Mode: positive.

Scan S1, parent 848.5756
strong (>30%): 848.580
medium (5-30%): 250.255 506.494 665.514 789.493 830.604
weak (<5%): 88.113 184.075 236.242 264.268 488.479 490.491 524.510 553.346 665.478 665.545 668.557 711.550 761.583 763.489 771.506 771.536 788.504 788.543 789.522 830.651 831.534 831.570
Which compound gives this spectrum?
Ion formula probably C46H84NNaO9P+. Likely class: Glycerophospholipids. This scan alone may not settle the call. Eluted at 5.4 min.

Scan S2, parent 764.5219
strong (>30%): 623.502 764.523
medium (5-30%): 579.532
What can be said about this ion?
Composition C43H75NO8P+; not identified further. Eluted at 6.2 min.

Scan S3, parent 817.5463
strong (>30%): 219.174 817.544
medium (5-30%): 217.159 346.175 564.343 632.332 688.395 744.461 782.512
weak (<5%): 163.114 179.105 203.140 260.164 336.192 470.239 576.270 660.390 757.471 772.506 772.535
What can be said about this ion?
Likely formula C48H69N3O7 ([M+NH4]+, ion C48H73N4O7+). Likely class: Benzene and substituted derivatives. Eluted at 5.3 min.
Possible structures for C48H69N3O7 [M+NH4]+ (probability): CC(C)(C)c1cc(Cn2c(=O)n(Cc3cc(C(C)(C)C)c(O)c(C(C)(C)C)c3)c(=O)n(C(O)c3cc(C(C)(C)C)c(O)c(C(C)(C)C)c3)c2=O)cc(C(C)(C)C)c1O (in silico), p=12%; CC(C)(C)c1cc(Cn2c(=O)n(Cc3cc(C(C)(C)C)c(O)c(C(C)(C)C)c3)c(=O)n(Cc3cc(C(C)(C)C)c(O)c(C(C)(C)CO)c3)c2=O)cc(C(C)(C)C)c1O (in silico), p=4%; none of these, p=84%

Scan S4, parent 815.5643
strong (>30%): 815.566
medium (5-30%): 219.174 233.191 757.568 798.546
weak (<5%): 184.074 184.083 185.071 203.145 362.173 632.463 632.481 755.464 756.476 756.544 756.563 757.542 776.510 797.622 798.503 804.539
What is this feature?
Ion formula probably C49H75N4O6+. Eluted at 5.6 min.

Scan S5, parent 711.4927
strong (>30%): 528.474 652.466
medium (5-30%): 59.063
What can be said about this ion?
Ion formula probably C42H67N2O7+. Another ion of the same compound would help confirm this. Eluted at 5.4 min.

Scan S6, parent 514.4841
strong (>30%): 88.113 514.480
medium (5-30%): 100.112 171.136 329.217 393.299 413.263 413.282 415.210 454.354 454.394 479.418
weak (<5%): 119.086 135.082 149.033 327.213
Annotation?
Low-mass fragments fit 119.086 C9H11+, 100.112 C6H14N+. Eluted at 5.5 min.

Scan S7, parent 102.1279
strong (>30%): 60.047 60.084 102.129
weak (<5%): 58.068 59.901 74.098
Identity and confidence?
Ion formula probably C6H16N+. Eluted at 5.5 min.

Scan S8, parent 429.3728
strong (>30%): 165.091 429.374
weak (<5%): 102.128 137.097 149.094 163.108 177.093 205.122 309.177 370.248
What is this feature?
Composition C29H49O2+; not identified further. Likely class: Prenol lipids. This scan alone may not settle the call. Eluted at 5.3 min.
Possible structures for C29H48O2 [M+H]+ (probability): Cc1c(C)c2c(c(C)c1O)CCC(C)(C=CCC(C)CCCC(C)CCCC(C)C)O2, p=21%; none of these, p=79%

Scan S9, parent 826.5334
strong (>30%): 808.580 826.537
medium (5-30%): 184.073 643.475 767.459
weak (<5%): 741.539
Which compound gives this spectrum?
Composition C46H78NNaO8P+; not identified further. Another ion of the same compound would help confirm this. Eluted at 5.5 min.

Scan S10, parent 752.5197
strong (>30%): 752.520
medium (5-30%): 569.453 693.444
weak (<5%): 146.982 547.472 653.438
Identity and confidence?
Composition C40H76NNaO8P+; not identified further. Eluted at 5.6 min.

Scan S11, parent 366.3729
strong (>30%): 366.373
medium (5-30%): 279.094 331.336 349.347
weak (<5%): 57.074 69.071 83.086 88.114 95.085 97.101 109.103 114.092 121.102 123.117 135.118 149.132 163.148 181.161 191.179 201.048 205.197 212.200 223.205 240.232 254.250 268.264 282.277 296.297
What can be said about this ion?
Losses from the precursor: NH3 to 349.347. Low-mass fragments fit 149.132 C11H17+, 135.118 C10H15+, 123.117 C9H15+, 121.102 C9H13+, 97.101 C7H13+, 83.086 C6H11+, 69.071 C5H9+. Eluted at 5.4 min.

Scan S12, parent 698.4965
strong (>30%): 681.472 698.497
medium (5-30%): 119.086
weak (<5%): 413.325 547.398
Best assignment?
Ion formula probably C42H68NO7+. Eluted at 6.1 min.
Possible structures for C42H64O7 [M+NH4]+ (probability): CCCCCCCCCCCCCCCCCC(=O)OCC(O)C1OC(c2ccc(C)c(C)c2)OC2COC(c3ccc(C)c(C)c3)OC21, p=14%; none of these, p=86%

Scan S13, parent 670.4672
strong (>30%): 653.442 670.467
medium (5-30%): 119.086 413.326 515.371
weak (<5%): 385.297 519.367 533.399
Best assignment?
Fragment formulas: 653.442 C40H61O7+, 119.086 C9H11+. Likely formula C40H60O7 ([M+NH4]+, ion C40H64NO7+). Eluted at 5.4 min.
Possible structures for C40H60O7 [M+NH4]+ (probability): CCCCCCCCCCCCCCCCCC(=O)OCC(O)C1OC(c2ccc(C)cc2)OC2COC(c3ccc(C)cc3)OC21, p=30%; CCCCCCCCCCCCCCCCCC(=O)OCC(O)C1OC(c2ccc(C)c(C)c2)OC2COC(c3ccccc3)OC21 (in silico), p=3%; CCCCCCCCCCCCCCCC(=O)OCC(O)C1OC(c2ccc(CC)cc2)OC2COC(c3ccc(CC)cc3)OC21 (in silico), p=3%; none of these, p=64%

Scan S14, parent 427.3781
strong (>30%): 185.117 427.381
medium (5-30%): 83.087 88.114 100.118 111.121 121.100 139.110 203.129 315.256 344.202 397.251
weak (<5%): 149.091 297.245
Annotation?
Likely formula C26H50O4 ([M+H]+, ion C26H51O4+). Likely class: Fatty Acyls. This scan alone may not settle the call. Eluted at 5.5 min.
Possible structures for C26H50O4 [M+H]+ (probability): Dioctyl sebacate, CCCCCCCCOC(=O)CCCCCCCCC(=O)OCCCCCCCC, p=30%; bis (2ethylhexyl) sebacate, CCCCC(CC)COC(=O)CCCCCCCCC(=O)OCC(CC)CCCC, p=7%; 10-O-(2-ethylhexyl) 1-O-octyl decanedioate, CCCCCCCCOC(=O)CCCCCCCCC(=O)OCC(CC)CCCC, p=5%; bis(6-methylheptyl) decanedioate, CC(C)CCCCCOC(=O)CCCCCCCCC(=O)OCCCCCC(C)C, p=3%; none of these, p=55%

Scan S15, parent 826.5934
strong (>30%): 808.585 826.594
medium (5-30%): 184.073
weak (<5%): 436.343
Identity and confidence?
Fragments: 808.585 C46H83NO8P+, 184.073 C5H15NO4P+. Likely the lipid PC 38:4;O (C46H84NO9P, [M+H]+). Eluted at 5.3 min.

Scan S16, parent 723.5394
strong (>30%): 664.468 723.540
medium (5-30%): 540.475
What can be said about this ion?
Main product ions: 664.468 C36H68NNaO6P+, 540.475 C34H63NNaO2+. Tentatively the lipid SM 34:2;O2 (C39H77N2O6P, [M+Na]+). Eluted at 5.2 min.

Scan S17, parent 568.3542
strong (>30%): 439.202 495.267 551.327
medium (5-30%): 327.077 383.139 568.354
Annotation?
Assigned ions: 551.327 C34H48O4P+, 495.267 C30H40O4P+, 439.202 C26H32O4P+. Likely formula C34H47O4P ([M+NH4]+, ion C34H51NO4P+). Eluted at 5.7 min.
Possible structures for C34H47O4P [M+NH4]+ (probability): bis(2,4-ditert-butylphenyl) phenyl phosphate, CC(C)(C)c1ccc(OP(=O)(Oc2ccccc2)Oc2ccc(C(C)(C)C)cc2C(C)(C)C)c(C(C)(C)C)c1, p=22%; CC(C)(C)c1ccc(OP(=O)(Oc2ccc(C(C)(C)C)cc2)Oc2ccc(C(C)(C)C)cc2C(C)(C)C)cc1 (in silico), p=12%; none of these, p=66%

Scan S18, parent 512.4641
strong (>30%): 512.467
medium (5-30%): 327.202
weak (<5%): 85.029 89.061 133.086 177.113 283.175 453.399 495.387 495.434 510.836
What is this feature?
Ion formula probably C31H62NO4+. Eluted at 5.3 min.

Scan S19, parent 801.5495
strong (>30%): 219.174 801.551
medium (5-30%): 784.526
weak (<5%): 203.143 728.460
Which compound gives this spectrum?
Fragment formulas: 784.526 C48H70N3O6+, 219.174 C15H23O+. [M+NH4]+ of C48H69N3O6; best candidate, uncertain: Irganox 3114, CC(C)(C)c1cc(Cn2c(=O)n(Cc3cc(C(C)(C)C)c(O)c(C(C)(C)C)c3)c(=O)n(Cc3cc(C(C)(C)C)c(O)c(C(C)(C)C)c3)c2=O)cc(C(C)(C)C)c1O. Likely class: Benzene and substituted derivatives. Eluted at 5.6 min.
Possible structures for C48H69N3O6 [M+NH4]+ (probability): Irganox 3114, CC(C)(C)c1cc(Cn2c(=O)n(Cc3cc(C(C)(C)C)c(O)c(C(C)(C)C)c3)c(=O)n(Cc3cc(C(C)(C)C)c(O)c(C(C)(C)C)c3)c2=O)cc(C(C)(C)C)c1O, p=65%; none of these, p=35%

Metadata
Organism: Rattus norvegicus
Study design: Plasma metabolomics of rats selected for high or low response to training (HRT, LRT) or high or low intrinsic running capacity (HCR, LCR). Aged rats were trained or left untrained, and young, mature and old animals were compared.
Method: RP LC-QTOF
Material: plasma
Project: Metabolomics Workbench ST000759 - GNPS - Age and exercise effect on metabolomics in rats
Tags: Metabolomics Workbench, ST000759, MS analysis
